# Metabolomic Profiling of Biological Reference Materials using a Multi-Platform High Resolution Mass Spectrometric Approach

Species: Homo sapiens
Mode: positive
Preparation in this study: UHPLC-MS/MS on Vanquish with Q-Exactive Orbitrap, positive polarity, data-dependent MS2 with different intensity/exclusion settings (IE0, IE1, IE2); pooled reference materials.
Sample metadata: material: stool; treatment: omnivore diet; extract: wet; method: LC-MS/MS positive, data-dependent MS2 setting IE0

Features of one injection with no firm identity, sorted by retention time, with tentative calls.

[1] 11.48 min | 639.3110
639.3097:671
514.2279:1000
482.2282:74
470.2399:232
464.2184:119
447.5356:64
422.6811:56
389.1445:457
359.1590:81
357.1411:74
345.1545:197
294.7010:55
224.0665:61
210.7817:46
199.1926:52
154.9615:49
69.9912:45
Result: Candidate ion formulas, none certain: C31H47N2O12+ (71% of fragment height).

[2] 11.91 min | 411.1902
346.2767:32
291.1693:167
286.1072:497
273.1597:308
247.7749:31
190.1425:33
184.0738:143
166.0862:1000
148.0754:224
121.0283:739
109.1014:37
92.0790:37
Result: C23H27N2O5+; most likely C23H26N2O5 as [M+H]+. No structure assigned.
Peak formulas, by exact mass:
  m/z 121.0283 C7H5O2+
  m/z 148.0754 C9H10NO+
  m/z 166.0862 C9H12NO2+
  m/z 184.0738 C9H12O4+•
  m/z 273.1597 C16H21N2O2+ (C7H6O3 lost)
  m/z 286.1072 C16H16NO4+ (C7H11NO lost)
  m/z 291.1693 C16H23N2O3+ (C7H4O2 lost)

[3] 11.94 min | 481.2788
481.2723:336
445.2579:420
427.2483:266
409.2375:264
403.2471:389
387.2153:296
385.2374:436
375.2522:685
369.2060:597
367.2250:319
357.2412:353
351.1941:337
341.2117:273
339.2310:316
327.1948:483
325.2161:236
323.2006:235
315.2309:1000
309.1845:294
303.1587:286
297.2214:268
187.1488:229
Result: C26H41O8+; most likely C26H40O8 as [M+H]+. No structure assigned.
Peak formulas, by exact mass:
  m/z 187.1488 C14H19+
  m/z 297.2214 C21H29O+ (C5H12O7 lost)
  m/z 303.1587 C18H23O4+ (C8H18O4 lost)
  m/z 315.2309 C21H31O2+ (C5H10O6 lost)
  m/z 339.2310 C23H31O2+ (C3H10O6 lost)
  m/z 351.1941 C23H27O3+ (C3H14O5 lost)
  m/z 357.2412 C23H33O3+ (C3H8O5 lost)
  m/z 369.2060 C23H29O4+ (C3H12O4 lost)
  m/z 375.2522 C23H35O4+ (C3H6O4 lost)
  m/z 385.2374 C24H33O4+ (C2H8O4 lost)
  m/z 387.2153 C23H31O5+ (C3H10O3 lost)
  m/z 403.2471 C24H35O5+ (C2H6O3 lost)
  m/z 409.2375 C26H33O4+ (H8O4 lost)
  m/z 427.2483 C26H35O5+ (3 H2O lost)
  m/z 445.2579 C26H37O6+ (2 H2O lost)

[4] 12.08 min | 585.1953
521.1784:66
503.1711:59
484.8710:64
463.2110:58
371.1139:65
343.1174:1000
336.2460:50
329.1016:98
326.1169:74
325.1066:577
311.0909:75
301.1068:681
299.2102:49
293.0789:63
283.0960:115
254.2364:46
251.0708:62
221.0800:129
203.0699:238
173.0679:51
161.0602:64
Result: Ion formula probably C30H33O12+.
Peak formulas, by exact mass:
  m/z 161.0602 C10H9O2+
  m/z 203.0699 C12H11O3+
  m/z 221.0800 C12H13O4+
  m/z 251.0708 C16H11O3+
  m/z 283.0960 C17H15O4+
  m/z 301.1068 C17H17O5+
  m/z 311.0909 C18H15O5+
  m/z 325.1066 C19H17O5+
  m/z 329.1016 C18H17O6+
  m/z 343.1174 C19H19O6+
  m/z 463.2110 C28H31O6+ (C2H2O6 lost)
  m/z 503.1711 C29H27O8+ (CH6O4 lost)
  m/z 521.1784 C29H29O9+ (CH2O2 + H2O lost)

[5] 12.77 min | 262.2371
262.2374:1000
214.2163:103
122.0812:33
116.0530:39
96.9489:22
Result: Ion formula probably C14H32NO3+.
Peak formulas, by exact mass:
  m/z 122.0812 C4H12NO3+ (C10H20 lost)
  m/z 214.2163 C13H28NO+ (CH4O2 lost)
  m/z 262.2374 precursor

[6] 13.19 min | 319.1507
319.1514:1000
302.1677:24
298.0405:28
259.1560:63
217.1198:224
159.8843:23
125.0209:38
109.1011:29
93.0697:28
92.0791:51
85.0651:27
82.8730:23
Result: Ion formula probably C16H24NaO5+.
Possible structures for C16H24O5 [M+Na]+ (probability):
  Talaperoxide A, CC(=O)OC1CCC23CC1OOC2(C)C(=O)CCC3(C)C 0.13
  not listed 0.87
Peak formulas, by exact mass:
  m/z 85.0651 C5H9O+
  m/z 93.0697 C7H9+
  m/z 109.1011 C8H13+
  m/z 125.0209 C4H6NaO3+ (C12H18O2 lost)
  m/z 217.1198 C12H18NaO2+ (C4H6O3 lost)
  m/z 319.1514 precursor

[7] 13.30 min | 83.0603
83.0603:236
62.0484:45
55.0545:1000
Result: Composition C4H7N2+; not identified further. A better scan would help confirm this.

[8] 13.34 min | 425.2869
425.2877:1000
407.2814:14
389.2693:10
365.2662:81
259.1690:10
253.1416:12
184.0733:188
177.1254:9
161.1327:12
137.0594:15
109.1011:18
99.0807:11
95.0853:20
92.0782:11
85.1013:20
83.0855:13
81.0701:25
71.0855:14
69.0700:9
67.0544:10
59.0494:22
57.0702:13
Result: Candidate ion formulas, none certain: C22H42NaO6+ (85% of fragment height). Precursor loses C2H4O2 to 365.2662. Fragments with one fitting formula: 161.1327 C12H17+, 109.1011 C8H13+, 99.0807 C6H11O+, 95.0853 C7H11+, 85.1013 C6H13+, 83.0855 C6H11+, 81.0701 C6H9+, 71.0855 C5H11+, 67.0544 C5H7+, 59.0494 C3H7O+, 57.0702 C4H9+.

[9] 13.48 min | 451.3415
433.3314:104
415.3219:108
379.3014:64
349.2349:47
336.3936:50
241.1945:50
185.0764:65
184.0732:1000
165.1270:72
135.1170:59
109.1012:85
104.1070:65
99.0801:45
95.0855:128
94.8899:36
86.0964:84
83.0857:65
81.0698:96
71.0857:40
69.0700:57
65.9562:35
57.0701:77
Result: Precursor loses H2O to 433.3314, 2 H2O to 415.3219. Fragments with one fitting formula: 165.1270 C11H17O+, 135.1170 C10H15+, 109.1012 C8H13+, 104.1070 C5H14NO+, 95.0855 C7H11+, 86.0964 C5H12N+, 83.0857 C6H11+, 81.0698 C6H9+, 69.0700 C5H9+, 57.0701 C4H9+.

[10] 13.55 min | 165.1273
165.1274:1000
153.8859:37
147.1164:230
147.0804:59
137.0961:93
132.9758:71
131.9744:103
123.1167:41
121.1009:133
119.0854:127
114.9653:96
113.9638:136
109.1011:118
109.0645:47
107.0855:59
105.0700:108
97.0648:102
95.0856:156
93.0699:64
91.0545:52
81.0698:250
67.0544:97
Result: C11H17O+; most likely C11H16O as [M+H]+. No structure assigned.
Possible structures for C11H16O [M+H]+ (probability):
  bicyclo[5.3.1]undec-7-en-2-one, O=C1CCCCC2=CCCC1C2 0.10
  not listed 0.90
Peak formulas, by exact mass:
  m/z 67.0544 C5H7+ (C6H10O lost)
  m/z 81.0698 C6H9+ (C5H8O lost)
  m/z 91.0545 C7H7+ (C4H10O lost)
  m/z 93.0699 C7H9+ (C4H8O lost)
  m/z 95.0856 C7H11+ (C4H6O lost)
  m/z 97.0648 C6H9O+ (C5H8 lost)
  m/z 105.0700 C8H9+ (C3H8O lost)
  m/z 107.0855 C8H11+ (C3H6O lost)
  m/z 109.0645 C7H9O+ (C4H8 lost)
  m/z 109.1011 C8H13+ (C3H4O lost)
  m/z 119.0854 C9H11+ (C2H6O lost)
  m/z 121.1009 C9H13+ (C2H4O lost)
  m/z 123.1167 C9H15+ (C2H2O lost)
  m/z 137.0961 C9H13O+ (C2H4 lost)
  m/z 147.1164 C11H15+ (H2O lost)
  m/z 165.1274 precursor

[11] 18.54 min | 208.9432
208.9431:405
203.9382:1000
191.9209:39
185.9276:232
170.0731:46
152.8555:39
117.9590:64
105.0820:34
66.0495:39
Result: Reads as inorganic or metal-containing ion.
